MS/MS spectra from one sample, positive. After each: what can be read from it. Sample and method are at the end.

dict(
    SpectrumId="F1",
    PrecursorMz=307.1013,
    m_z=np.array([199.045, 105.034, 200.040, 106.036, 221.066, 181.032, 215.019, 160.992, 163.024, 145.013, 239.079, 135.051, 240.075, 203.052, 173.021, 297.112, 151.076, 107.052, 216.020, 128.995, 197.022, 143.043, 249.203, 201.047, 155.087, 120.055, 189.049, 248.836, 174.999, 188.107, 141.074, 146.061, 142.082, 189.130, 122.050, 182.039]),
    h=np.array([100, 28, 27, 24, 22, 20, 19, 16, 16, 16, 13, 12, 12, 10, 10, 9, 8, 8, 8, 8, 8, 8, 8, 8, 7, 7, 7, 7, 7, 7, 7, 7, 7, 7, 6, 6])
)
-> Small ions: 145.013 C5H5O5+, 120.055 C6H6N3+. No confident formula. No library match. Eluted at 290 s.

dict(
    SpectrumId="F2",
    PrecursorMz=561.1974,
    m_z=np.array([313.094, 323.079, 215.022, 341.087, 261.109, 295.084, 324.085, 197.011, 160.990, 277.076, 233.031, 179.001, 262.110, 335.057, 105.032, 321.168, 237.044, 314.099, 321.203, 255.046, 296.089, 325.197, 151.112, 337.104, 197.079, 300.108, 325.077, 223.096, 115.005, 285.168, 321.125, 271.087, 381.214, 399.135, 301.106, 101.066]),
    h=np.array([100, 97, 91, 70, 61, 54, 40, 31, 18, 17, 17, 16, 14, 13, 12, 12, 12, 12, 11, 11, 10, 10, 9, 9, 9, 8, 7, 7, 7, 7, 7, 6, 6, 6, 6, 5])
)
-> Best ion formula, uncertain: C29H29F4N2O5+. A better scan would help confirm this. Estimated probability 0.68. Eluted at 293 s.
Fragment ions: 301.106 C17H17O5+; 285.168 C15H25O5+; 233.031 C12H4F3N2+; 223.096 C12H15O4+; 215.022 C8H6FNO5+•; 197.079 C8H12F3O2+; 151.112 C7H16FO2+
Structure candidates for C29H28F4N2O5 [M+H]+, most likely first: COCCCOC(=O)Cc1ccc(C)cc1OCc1cc(-c2ccnc(CN)c2F)c2occ(C(F)(F)F)c2c1, p=0.19; none of these, p=0.81

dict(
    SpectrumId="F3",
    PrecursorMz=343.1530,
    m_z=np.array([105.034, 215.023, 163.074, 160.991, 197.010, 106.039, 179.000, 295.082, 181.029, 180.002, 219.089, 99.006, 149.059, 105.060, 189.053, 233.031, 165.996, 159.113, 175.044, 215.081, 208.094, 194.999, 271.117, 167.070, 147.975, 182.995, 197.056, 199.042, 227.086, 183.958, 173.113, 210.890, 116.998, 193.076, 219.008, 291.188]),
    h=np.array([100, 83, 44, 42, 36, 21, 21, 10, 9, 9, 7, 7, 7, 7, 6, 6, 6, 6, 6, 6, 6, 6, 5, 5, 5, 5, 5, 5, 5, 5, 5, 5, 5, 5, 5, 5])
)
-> Tentatively Di(propylene glycol) dibenzoate, CC(COCC(C)OC(=O)c1ccccc1)OC(=O)c1ccccc1 or a related isomer (C20H22O5, [M+H]+). Some main peaks are unassigned, so the spectrum may be mixed. Eluted at 295 s.

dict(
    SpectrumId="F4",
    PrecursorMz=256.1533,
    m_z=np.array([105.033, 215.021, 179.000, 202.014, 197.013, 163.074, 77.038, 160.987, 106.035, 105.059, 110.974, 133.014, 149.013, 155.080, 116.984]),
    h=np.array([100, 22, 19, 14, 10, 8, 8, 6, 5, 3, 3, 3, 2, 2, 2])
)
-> C13H22NO4+; most likely C13H18O4 as [M+NH4]+. No structure assigned. Class: Benzene and substituted derivatives. Estimated probability 0.76. Eluted at 296 s.
Fragment ions: 163.074 C10H11O2+ (C3H11NO2 lost); 105.033 C7H5O+ (C6H17NO3 lost); 77.038 C6H5+ (C7H17NO4 lost)

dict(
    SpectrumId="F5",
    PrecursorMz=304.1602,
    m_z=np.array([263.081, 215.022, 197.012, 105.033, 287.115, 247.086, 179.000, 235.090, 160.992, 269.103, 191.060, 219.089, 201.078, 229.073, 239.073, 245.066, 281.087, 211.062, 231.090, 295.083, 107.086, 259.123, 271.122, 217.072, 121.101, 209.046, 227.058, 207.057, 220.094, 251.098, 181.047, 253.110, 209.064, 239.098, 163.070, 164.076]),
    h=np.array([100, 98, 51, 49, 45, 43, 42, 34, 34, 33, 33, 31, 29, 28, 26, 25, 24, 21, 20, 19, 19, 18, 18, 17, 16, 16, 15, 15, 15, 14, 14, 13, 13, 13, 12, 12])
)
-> No confident formula. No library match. Eluted at 297 s.

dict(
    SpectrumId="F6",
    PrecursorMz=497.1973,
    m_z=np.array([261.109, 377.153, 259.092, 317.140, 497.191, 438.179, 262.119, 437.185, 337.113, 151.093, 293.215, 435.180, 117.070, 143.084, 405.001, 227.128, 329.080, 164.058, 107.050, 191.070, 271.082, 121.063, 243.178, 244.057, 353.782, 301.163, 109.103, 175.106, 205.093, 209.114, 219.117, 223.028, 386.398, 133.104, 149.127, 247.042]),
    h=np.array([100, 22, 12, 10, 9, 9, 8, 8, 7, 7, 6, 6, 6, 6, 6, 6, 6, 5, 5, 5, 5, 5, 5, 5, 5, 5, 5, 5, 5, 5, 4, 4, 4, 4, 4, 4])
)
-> Small ions: 143.084 C11H11+, 117.070 C9H9+. No confident formula. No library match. Eluted at 304 s.

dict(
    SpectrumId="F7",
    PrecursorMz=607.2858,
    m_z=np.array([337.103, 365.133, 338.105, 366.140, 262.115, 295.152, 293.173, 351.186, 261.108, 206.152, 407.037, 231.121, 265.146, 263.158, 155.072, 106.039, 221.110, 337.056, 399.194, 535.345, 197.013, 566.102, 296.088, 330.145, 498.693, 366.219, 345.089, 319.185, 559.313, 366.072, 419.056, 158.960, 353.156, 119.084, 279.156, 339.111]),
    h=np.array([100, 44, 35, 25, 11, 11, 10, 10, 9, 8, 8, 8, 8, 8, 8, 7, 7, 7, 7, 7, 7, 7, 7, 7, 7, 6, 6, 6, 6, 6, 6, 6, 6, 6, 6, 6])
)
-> Small ions: 119.084 C9H11+, 106.039 C5H4N3+. No confident formula. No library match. Eluted at 304 s.

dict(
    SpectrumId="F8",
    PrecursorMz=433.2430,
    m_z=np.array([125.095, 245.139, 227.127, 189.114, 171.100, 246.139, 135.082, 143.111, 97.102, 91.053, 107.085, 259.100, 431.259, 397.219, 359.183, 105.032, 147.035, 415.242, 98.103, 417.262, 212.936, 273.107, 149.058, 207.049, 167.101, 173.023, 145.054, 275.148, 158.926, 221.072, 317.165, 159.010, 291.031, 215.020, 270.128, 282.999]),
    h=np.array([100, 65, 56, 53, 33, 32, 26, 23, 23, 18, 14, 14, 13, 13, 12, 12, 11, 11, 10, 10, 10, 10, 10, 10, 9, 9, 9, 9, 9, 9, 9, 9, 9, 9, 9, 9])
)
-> Best ion formula, uncertain: C21H37O9+. Eluted at 309 s.

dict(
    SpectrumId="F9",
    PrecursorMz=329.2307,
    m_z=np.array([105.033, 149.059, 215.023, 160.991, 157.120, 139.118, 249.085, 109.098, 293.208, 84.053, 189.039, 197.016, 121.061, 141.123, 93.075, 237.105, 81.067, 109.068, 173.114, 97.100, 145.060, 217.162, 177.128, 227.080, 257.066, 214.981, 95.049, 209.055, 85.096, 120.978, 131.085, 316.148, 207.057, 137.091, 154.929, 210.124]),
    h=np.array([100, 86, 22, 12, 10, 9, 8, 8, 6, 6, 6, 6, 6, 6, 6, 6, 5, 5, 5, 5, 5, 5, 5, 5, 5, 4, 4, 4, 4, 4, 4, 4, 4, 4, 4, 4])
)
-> Best ion formula, uncertain: C18H33O5+. Estimated probability 0.86. Eluted at 314 s.
Fragment ions: 177.128 C12H17O+ (C6H16O4 lost); 149.059 C9H9O2+ (C9H24O3 lost); 131.085 C10H11+ (C8H22O5 lost); 105.033 C7H5O+; 97.100 C7H13+; 95.049 C6H7O+

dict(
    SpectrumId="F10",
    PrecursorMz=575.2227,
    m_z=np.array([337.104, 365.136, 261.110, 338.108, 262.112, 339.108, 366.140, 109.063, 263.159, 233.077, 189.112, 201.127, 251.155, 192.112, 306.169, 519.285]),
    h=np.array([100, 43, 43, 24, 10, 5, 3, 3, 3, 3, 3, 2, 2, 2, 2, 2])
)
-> C31H36NaO9+; most likely C31H36O9 as [M+Na]+. No structure assigned. Estimated probability 0.77. Eluted at 317 s.
Fragment ions: 337.104 C18H18NaO5+

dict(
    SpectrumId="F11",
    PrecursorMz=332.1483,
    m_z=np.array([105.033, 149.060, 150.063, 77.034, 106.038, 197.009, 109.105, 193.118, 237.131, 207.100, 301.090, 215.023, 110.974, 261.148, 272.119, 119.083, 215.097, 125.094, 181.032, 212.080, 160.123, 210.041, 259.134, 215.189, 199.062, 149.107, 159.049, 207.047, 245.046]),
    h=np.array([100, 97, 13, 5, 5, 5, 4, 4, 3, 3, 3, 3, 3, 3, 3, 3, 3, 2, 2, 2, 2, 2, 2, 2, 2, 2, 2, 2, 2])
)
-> Likely Diethylene glycol dibenzoate, O=C(OCCOCCOC(=O)c1ccccc1)c1ccccc1 (C18H18O5, [M+NH4]+). Class: Benzene and substituted derivatives. A better scan would help confirm this. Estimated probability 0.85. Eluted at 317 s.
Fragment ions: 149.060 C9H9O2+ (C9H13NO3 lost); 105.033 C7H5O+ benzoyl
Structure candidates for C18H18O5 [M+NH4]+, most likely first: Diethylene glycol dibenzoate, O=C(OCCOCCOC(=O)c1ccccc1)c1ccccc1, p=0.85; none of these, p=0.15

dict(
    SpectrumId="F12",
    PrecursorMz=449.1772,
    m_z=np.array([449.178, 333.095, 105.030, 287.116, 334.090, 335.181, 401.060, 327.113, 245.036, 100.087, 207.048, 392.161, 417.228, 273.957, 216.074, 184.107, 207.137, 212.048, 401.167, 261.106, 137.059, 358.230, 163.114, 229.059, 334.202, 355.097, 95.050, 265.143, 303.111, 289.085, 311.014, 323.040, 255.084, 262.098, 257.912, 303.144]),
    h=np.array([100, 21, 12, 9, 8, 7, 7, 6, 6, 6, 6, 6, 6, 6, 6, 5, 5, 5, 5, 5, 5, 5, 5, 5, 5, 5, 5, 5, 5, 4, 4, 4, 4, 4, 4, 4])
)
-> Best ion formula, uncertain: C21H30NaO9+. A better scan would help confirm this. Eluted at 319 s.

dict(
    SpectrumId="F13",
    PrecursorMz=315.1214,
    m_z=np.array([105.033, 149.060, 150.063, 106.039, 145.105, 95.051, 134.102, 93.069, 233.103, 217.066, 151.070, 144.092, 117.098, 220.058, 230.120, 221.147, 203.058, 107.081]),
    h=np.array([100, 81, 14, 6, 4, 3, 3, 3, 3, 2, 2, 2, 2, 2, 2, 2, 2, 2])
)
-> Likely Diethylene glycol dibenzoate, O=C(OCCOCCOC(=O)c1ccccc1)c1ccccc1 or a close isomer (C18H18O5, [M+H]+). Class: Benzene and substituted derivatives. Estimated probability 0.82. Eluted at 322 s.
Fragment ions: 149.060 C9H9O2+ (C9H10O3 lost); 105.033 C7H5O+
Structure candidates for C18H18O5 [M+H]+, most likely first: Diethylene glycol dibenzoate, O=C(OCCOCCOC(=O)c1ccccc1)c1ccccc1, p=0.47; none of these, p=0.53

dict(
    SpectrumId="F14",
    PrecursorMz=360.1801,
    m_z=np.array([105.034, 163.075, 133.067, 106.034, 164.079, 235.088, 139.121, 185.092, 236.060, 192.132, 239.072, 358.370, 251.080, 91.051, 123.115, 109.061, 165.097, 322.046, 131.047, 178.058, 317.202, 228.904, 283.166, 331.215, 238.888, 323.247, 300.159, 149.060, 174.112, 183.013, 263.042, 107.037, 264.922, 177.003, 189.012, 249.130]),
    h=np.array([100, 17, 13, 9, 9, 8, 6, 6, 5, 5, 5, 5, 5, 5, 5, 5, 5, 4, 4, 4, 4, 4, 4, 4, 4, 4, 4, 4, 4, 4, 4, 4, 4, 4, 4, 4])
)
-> Best ion formula, uncertain: C20H26NO5+. Eluted at 322 s.

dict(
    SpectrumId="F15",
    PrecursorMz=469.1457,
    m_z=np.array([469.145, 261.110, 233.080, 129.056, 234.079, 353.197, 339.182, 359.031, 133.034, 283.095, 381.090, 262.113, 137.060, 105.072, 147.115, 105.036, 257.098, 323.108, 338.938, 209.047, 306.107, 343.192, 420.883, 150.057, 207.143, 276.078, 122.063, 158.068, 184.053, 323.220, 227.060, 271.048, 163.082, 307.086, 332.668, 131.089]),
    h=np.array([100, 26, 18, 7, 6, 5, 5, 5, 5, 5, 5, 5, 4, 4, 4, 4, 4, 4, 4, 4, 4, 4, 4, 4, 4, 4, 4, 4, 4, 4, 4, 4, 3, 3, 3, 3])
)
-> Best ion formula, uncertain: C24H26ClN4O2S+. A better scan would help confirm this. Estimated probability 0.71. Eluted at 325 s.
Fragment ions: 469.145 precursor; 353.197 C20H25N4O2+ (C4HClS lost); 343.192 C22H23N4+ (C2H3ClO2S lost); 339.182 C19H23N4O2+ (C5H3ClS lost); 307.086 C18H14ClN3+•; 306.107 C17H21ClNS+ (C7H5N3O2 lost); 283.095 C12H16ClN4O2+ (C12H10S lost); 276.078 C15H15ClNO2+ (C9H11N3S lost); 261.110 C10H18ClN4O2+; 257.098 C16H17OS+; 234.079 C12H13ClN3+; 233.080 C8H14ClN4O2+; 209.047 C10H10ClN2O+; 150.057 C5H12NO2S+; 137.060 C8H9O2+; 131.089 C7H15S+; 129.056 C9H7N+•; 122.063 C4H12NOS+; 105.072 C5H13S+; 105.036 C4H9OS+
Structure candidates for C24H25ClN4O2S [M+H]+, most likely first: O=C(Nc1nc(C23CC4CC(CC(C4)C2)C3)cs1)c1ccnn1COc1ccccc1Cl, p=0.24; none of these, p=0.76

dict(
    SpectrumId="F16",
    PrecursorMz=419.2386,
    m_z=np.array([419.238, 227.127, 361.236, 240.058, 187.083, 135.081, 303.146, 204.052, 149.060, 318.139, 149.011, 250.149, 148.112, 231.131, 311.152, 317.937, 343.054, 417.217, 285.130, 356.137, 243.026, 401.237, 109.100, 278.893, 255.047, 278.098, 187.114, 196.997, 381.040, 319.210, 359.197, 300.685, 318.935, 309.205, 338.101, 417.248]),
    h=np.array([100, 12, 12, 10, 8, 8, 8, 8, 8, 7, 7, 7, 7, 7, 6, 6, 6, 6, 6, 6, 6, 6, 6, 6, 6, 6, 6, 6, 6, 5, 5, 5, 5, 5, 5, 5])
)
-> Best ion formula, uncertain: C22H36NaO6+. Another ion of the same compound would help confirm this. Eluted at 325 s.

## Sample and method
Species: Homo sapiens
Acquired on: maXis
Study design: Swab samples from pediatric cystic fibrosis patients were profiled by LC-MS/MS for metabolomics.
Method: maXis LC-MS/MS
Clinical group: pediatric cystic fibrosis
Data set: Pediatric CF samples
Accession: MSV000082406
